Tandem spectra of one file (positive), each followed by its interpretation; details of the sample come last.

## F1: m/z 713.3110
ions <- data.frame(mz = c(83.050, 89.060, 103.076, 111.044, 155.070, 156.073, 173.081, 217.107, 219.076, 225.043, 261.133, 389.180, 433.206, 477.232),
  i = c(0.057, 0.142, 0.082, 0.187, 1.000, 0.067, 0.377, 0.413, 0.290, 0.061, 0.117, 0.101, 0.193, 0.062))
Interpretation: Fragments with one fitting formula: 89.060 C4H9O2+. No confident formula. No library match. Elutes at 4.7 min.

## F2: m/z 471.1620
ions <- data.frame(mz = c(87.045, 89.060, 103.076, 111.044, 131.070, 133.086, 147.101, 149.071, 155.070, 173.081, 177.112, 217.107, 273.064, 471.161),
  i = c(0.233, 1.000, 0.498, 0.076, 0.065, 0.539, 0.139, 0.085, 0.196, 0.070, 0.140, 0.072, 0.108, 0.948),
  annotation = c("C4H7O2+", "C4H9O2+", "C5H11O2+", "C6H7O2+", "C6H11O3+", NA, "C7H15O3+", NA, NA, "C8H13O4+", "C8H17O4+", "C10H17O5+", "C11H13O8+", "C20H32KO10+ (precursor)"))
Interpretation: Ion formula probably C20H32KO10+. Elutes at 4.5 min.
Candidates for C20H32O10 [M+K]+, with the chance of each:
1,4,7,14,17,20-hexaoxacyclohexacosane-8,13,21,26-tetrone, O=C1CCCCC(=O)OCCOCCOC(=O)CCCCC(=O)OCCOCCO1 (0.49)
other (0.51)

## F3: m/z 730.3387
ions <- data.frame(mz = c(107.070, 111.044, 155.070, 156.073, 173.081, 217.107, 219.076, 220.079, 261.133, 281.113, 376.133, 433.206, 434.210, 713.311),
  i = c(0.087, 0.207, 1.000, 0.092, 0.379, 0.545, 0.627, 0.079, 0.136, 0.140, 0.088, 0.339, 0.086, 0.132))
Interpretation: Neutral losses: NH3 to 713.311. Fragments with one fitting formula: 107.070 C4H11O3+. No confident formula. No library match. Elutes at 4.6 min.

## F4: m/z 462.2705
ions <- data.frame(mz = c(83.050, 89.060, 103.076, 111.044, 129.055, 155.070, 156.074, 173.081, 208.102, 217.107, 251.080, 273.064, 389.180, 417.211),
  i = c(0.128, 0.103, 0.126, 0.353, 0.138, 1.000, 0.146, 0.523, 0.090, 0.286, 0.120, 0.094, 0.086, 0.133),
  annotation = c("C5H7O+", "C4H9O2+", "C5H11O2+", "C6H7O2+", "C6H9O3+", NA, NA, "C8H13O4+", NA, "C10H17O5+", NA, NA, "C18H29O9+", "C20H33O9+"))
Interpretation: Ion formula probably C22H40NO9+. This spectrum alone may not be enough to confirm it. Elutes at 4.7 min.

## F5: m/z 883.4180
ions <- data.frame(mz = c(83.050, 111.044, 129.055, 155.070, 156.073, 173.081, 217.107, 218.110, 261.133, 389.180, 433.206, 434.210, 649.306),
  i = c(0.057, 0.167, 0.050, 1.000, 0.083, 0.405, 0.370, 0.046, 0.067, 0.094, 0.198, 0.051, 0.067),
  annotation = c("C5H7O+", "C6H7O2+", "C6H9O3+", NA, NA, "C8H13O4+", "C10H17O5+", NA, "C12H21O6+", "C18H29O9+", NA, NA, "C30H49O15+"))
Interpretation: Ion formula probably C40H67O21+. Elutes at 4.7 min.

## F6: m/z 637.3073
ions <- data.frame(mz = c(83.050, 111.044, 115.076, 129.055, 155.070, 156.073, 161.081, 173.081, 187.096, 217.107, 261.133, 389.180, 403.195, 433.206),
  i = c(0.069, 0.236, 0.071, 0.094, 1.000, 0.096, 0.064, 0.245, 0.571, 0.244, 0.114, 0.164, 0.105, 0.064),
  annotation = c("C5H7O+", "C6H7O2+", "C6H11O2+", "C6H9O3+", NA, NA, "C7H13O4+", "C8H13O4+", "C9H15O4+", "C10H17O5+", "C12H21O6+", "C18H29O9+", "C19H31O9+", "C20H33O10+"))
Interpretation: Likely formula C29H48O15 ([M+H]+, ion C29H49O15+). Elutes at 4.7 min.
Candidates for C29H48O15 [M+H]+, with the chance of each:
COC(=O)CCCCC(=O)OCCOCCOC(=O)CCCCC(=O)OCCOCCOC(=O)CCCCC(=O)OCCO (in silico) (0.13)
other (0.87)

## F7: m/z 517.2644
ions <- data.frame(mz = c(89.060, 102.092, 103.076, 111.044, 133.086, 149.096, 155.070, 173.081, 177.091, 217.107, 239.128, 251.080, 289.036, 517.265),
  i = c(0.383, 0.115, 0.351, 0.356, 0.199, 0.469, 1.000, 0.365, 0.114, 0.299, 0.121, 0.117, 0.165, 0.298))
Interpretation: Fragments with one fitting formula: 89.060 C4H9O2+. Commonly read as 89.060 (polyethylene glycol unit), though other structures fit. Tentative formulas, best first: C26H37N4O7+ (96% of fragment height). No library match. Elutes at 4.6 min.

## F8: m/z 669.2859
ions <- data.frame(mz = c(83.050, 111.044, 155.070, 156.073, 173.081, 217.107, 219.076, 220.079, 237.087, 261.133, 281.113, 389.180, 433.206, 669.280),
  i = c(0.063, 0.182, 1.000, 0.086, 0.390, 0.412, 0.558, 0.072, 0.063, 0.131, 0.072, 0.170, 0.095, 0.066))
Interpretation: No confident formula. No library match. Elutes at 4.6 min.

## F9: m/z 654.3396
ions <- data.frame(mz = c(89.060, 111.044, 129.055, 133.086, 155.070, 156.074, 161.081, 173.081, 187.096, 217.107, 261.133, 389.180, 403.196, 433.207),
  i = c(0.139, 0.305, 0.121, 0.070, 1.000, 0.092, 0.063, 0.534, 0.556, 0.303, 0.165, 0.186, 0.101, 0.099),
  annotation = c("C4H9O2+", "C6H7O2+", "C6H9O3+", NA, NA, NA, "C7H13O4+", "C8H13O4+", "C9H15O4+", "C10H17O5+", "C12H21O6+", "C18H29O9+", "C19H31O9+", "C20H33O10+"))
Interpretation: Ion formula probably C29H52NO15+. A better scan would help confirm this. Elutes at 4.7 min.

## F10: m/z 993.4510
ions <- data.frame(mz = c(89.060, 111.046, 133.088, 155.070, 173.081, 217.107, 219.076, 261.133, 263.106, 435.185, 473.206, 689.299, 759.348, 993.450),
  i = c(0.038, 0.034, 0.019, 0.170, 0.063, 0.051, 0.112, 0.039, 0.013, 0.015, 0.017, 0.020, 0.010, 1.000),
  annotation = c("C4H9O2+", "C6H7O2+", NA, NA, "C8H13O4+", NA, NA, NA, NA, NA, NA, NA, NA, "C44H74NaO23+ (precursor)"))
Interpretation: Likely formula C44H74O23 ([M+Na]+, ion C44H74NaO23+). This ion alone may not settle the call. Elutes at 4.8 min.

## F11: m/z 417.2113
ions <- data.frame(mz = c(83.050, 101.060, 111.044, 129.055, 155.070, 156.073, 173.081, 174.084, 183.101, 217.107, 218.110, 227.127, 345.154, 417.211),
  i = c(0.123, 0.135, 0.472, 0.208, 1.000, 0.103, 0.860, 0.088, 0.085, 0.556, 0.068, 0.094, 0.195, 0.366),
  annotation = c("C5H7O+", "C5H9O2+", "C6H7O2+", "C6H9O3+", NA, NA, "C8H13O4+", NA, "C10H15O3+", "C10H17O5+", NA, "C12H19O4+", "C16H25O8+", "C20H33O9+ (precursor)"))
Interpretation: Likely formula C20H32O9 ([M+H]+, ion C20H33O9+). Elutes at 4.7 min.
Candidates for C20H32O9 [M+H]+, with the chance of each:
O=C1CCCCC(=O)OCCOCCOC(=O)CCCCC(=O)OCCCCO1 (in silico) (0.12)
CC1CCOC(=O)CCCCC(=O)OCCOCCOC(=O)CCCCC(=O)O1 (in silico) (0.03)
other (0.85)

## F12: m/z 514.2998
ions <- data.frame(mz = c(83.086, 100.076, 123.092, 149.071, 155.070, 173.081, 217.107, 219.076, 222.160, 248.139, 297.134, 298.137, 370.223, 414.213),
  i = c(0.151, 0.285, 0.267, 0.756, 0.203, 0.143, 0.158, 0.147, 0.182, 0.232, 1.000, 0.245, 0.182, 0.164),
  annotation = c("C6H11+", "C5H10NO+", "C7H11N2+", "C8H9N2O+", NA, "C8H13O4+", "C10H17O5+", "C11H11N2O3+", "C12H20N3O+", "C13H18N3O2+", "C16H17N4O2+", NA, "C20H28N5O2+", "C21H28N5O4+"))
Interpretation: Ion formula probably C27H40N5O5+. Elutes at 4.7 min.

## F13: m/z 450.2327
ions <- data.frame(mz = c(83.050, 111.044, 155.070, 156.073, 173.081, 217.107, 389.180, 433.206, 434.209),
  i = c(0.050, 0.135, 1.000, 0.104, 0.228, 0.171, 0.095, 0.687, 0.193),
  annotation = c("C5H7O+", "C6H7O2+", NA, NA, "C8H13O4+", "C10H17O5+", "C18H29O9+", "C20H33O10+", NA))
Interpretation: [M+NH4]+ of C20H32O10, probably 1,4,7,14,17,20-hexaoxacyclohexacosane-8,13,21,26-tetrone, O=C1CCCCC(=O)OCCOCCOC(=O)CCCCC(=O)OCCOCCO1. Class: Carboxylic acids and derivatives. Elutes at 4.7 min.
Candidates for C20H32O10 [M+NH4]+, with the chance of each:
1,4,7,14,17,20-hexaoxacyclohexacosane-8,13,21,26-tetrone, O=C1CCCCC(=O)OCCOCCOC(=O)CCCCC(=O)OCCOCCO1 (0.74)
other (0.26)

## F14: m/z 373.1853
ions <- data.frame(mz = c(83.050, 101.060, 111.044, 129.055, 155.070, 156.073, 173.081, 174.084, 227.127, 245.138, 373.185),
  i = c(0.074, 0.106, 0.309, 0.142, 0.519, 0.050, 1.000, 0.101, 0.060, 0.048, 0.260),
  annotation = c("C5H7O+", "C5H9O2+", "C6H7O2+", "C6H9O3+", NA, NA, "C8H13O4+", NA, "C12H19O4+", "C12H21O5+", "C18H29O8+ (precursor)"))
Interpretation: Likely formula C18H28O8 ([M+H]+, ion C18H29O8+). Elutes at 4.7 min.
Candidates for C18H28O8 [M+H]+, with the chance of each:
O=C1CCCCC(=O)OCCOC(=O)CCCCC(=O)OCCCCO1 (in silico) (0.12)
O=C1CCCCC(=O)OCCCCOC(=O)CCC(=O)OCCCCO1 (in silico) (0.03)
other (0.85)

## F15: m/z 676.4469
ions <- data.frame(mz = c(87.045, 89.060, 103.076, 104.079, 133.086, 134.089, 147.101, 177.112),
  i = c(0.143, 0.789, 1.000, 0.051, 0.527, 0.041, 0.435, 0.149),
  annotation = c("C4H7O2+", "C4H9O2+", "C5H11O2+", NA, NA, NA, "C7H15O3+", "C8H17O4+"))
Interpretation: Likely formula C31H62O14 ([M+NH4]+, ion C31H66NO14+). Elutes at 4.5 min.

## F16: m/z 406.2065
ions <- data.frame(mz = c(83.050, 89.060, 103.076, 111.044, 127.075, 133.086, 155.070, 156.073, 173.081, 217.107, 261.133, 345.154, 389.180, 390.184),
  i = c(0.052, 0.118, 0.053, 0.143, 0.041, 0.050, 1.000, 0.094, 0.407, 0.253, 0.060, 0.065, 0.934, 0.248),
  annotation = c("C5H7O+", "C4H9O2+", "C5H11O2+", "C6H7O2+", "C7H11O2+", NA, NA, NA, "C8H13O4+", "C10H17O5+", "C12H21O6+", "C16H25O8+", "C18H29O9+", NA))
Interpretation: [M+NH4]+ of C18H28O9; a weak lead is 1,4,7,14,17-pentaoxacyclotricosane-8,13,18,23-tetrone, O=C1CCCCC(=O)OCCOC(=O)CCCCC(=O)OCCOCCO1 or something close to it. Elutes at 4.5 min.
Candidates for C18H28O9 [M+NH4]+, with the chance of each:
1,4,7,14,17-pentaoxacyclotricosane-8,13,18,23-tetrone, O=C1CCCCC(=O)OCCOC(=O)CCCCC(=O)OCCOCCO1 (0.36)
other (0.64)

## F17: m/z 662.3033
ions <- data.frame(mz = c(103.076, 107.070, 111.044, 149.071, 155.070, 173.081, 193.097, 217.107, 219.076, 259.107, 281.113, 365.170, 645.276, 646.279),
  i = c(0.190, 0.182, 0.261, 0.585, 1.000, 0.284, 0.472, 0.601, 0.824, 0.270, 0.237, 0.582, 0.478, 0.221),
  annotation = c("C5H11O2+", "C4H11O3+", "C6H7O2+", "C8H9N2O+", NA, "C8H13O4+", "C10H13N2O2+", NA, "C11H11N2O3+", "C14H15N2O3+", NA, NA, "C31H41N4O11+", NA))
Interpretation: Ion formula probably C31H44N5O11+. Elutes at 4.5 min.

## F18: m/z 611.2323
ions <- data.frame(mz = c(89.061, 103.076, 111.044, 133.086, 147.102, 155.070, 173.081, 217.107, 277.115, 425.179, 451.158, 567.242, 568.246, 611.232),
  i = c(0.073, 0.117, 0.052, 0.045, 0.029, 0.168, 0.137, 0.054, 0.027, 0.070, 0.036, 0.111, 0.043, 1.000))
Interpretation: Neutral losses: CO2 to 567.242. Fragments with one fitting formula: 89.061 C4H9O2+. Commonly read as 89.061 (polyethylene glycol unit), though other structures fit. No confident formula. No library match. Elutes at 4.8 min.

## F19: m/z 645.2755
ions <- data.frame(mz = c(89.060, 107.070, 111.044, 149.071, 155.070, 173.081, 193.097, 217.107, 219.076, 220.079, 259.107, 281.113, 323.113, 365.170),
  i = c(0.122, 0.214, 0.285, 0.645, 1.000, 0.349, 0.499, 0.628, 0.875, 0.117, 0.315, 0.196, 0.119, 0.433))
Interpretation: Fragments with one fitting formula: 107.070 C4H11O3+, 89.060 C4H9O2+. No confident formula. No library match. Elutes at 4.6 min.

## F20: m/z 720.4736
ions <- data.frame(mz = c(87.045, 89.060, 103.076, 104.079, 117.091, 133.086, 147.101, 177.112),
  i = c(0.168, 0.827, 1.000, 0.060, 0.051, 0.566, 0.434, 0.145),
  annotation = c("C4H7O2+", "C4H9O2+", "C5H11O2+", NA, "C6H13O2+", NA, "C7H15O3+", "C8H17O4+"))
Interpretation: Likely formula C33H66O15 ([M+NH4]+, ion C33H70NO15+). Elutes at 4.6 min.

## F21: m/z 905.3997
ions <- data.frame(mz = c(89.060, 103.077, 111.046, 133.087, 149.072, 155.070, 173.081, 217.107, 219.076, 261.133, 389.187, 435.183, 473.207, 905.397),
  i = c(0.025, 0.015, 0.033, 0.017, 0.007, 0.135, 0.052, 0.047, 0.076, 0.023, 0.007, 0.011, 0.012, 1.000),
  annotation = c("C4H9O2+", "C5H11O2+", "C6H7O2+", NA, NA, NA, "C8H13O4+", NA, NA, NA, NA, NA, NA, "C40H66NaO21+ (precursor)"))
Interpretation: Likely formula C40H66O21 ([M+Na]+, ion C40H66NaO21+). This ion alone may not settle the call. Elutes at 4.7 min.

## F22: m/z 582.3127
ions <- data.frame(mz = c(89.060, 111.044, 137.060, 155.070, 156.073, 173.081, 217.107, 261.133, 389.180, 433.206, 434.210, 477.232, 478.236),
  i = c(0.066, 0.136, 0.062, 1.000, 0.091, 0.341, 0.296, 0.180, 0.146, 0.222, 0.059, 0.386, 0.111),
  annotation = c("C4H9O2+", "C6H7O2+", "C8H9O2+", NA, NA, "C8H13O4+", "C10H17O5+", "C12H21O6+", "C18H29O9+", "C20H33O10+", NA, "C22H37O11+", NA))
Interpretation: Ion formula probably C26H48NO13+. Elutes at 4.5 min.

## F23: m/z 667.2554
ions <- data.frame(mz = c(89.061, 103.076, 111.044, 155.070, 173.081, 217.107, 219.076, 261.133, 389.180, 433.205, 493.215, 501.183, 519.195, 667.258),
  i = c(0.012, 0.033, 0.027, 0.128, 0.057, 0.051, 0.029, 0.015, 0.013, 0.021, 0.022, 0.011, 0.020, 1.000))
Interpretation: Fragments with one fitting formula: 89.061 C4H9O2+. Tentative formulas, best first: C27H43N2O17+ (97% of fragment height). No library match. Elutes at 4.8 min.

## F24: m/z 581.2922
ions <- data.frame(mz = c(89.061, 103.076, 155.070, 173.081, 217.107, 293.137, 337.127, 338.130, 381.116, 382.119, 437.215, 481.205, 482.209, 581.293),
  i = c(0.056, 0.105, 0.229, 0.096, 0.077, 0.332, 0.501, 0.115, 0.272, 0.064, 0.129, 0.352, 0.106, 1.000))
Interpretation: Fragments with one fitting formula: 89.061 C4H9O2+. Tentative formulas, best first: C37H41O6+ (91% of fragment height). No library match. Elutes at 4.7 min.

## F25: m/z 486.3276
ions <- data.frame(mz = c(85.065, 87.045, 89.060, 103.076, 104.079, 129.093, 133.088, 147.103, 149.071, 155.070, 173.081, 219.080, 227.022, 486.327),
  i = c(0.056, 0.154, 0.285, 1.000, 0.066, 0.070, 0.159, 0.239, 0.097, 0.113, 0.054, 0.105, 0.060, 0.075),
  annotation = c("C5H9O+", "C4H7O2+", "C4H9O2+", "C5H11O2+", NA, "C7H13O2+", NA, "C7H15O3+", NA, NA, "C8H13O4+", NA, NA, "C22H48NO10+ (precursor)"))
Interpretation: Tentatively C=CCOCCOCCOCCOCCOCCOCCOCCOCCOCCOC (C22H44O10, [M+NH4]+). Class: Organooxygen compounds. Elutes at 4.7 min.
Candidates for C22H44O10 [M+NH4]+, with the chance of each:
C=CCOCCOCCOCCOCCOCCOCCOCCOCCOCCOC (0.58)
other (0.42)

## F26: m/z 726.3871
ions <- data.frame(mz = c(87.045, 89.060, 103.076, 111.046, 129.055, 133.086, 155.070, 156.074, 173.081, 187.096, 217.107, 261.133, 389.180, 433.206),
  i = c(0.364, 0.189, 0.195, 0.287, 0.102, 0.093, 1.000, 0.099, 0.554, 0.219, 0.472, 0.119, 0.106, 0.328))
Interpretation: Fragments with one fitting formula: 111.046 C6H7O2+, 89.060 C4H9O2+, 87.045 C4H7O2+. Commonly read as 89.060 (polyethylene glycol unit), though other structures fit. No confident formula. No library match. Elutes at 4.8 min.

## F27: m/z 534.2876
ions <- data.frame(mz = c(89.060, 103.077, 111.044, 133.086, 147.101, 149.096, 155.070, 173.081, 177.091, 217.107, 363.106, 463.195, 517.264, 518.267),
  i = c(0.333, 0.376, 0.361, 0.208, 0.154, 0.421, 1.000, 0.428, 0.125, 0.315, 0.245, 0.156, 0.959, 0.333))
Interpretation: Neutral losses: NH3 to 517.264. Fragments with one fitting formula: 103.077 C5H11O2+, 89.060 C4H9O2+. Commonly read as 89.060 (polyethylene glycol unit), though other structures fit. No confident formula. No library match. Elutes at 4.7 min.

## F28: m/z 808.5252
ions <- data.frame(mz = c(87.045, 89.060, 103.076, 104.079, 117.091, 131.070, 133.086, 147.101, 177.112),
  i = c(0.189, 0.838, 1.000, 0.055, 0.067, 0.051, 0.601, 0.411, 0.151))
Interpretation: Fragments with one fitting formula: 89.060 C4H9O2+, 87.045 C4H7O2+. Commonly read as 89.060 (polyethylene glycol unit), though other structures fit. No confident formula. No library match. Elutes at 4.6 min.

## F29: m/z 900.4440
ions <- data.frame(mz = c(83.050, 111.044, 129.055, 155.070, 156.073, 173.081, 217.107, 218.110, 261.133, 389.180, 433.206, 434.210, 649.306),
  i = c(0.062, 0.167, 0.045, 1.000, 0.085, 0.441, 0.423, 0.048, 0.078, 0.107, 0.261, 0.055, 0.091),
  annotation = c("C5H7O+", "C6H7O2+", "C6H9O3+", NA, NA, "C8H13O4+", "C10H17O5+", NA, "C12H21O6+", "C18H29O9+", NA, NA, "C30H49O15+"))
Interpretation: Likely formula C40H66O21 ([M+NH4]+, ion C40H70NO21+). Elutes at 4.7 min.

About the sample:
Source: Homo sapiens
Mass spectrometer: Q Exactive
Preparation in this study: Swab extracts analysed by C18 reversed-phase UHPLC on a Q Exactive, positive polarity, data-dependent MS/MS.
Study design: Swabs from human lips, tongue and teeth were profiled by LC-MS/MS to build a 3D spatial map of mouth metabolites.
Material: mouth swab
Method: C18 RP-UHPLC, Q Exactive, positive mode
Data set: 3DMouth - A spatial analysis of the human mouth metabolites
Keywords: Human, Swab, Mouth, Teeth
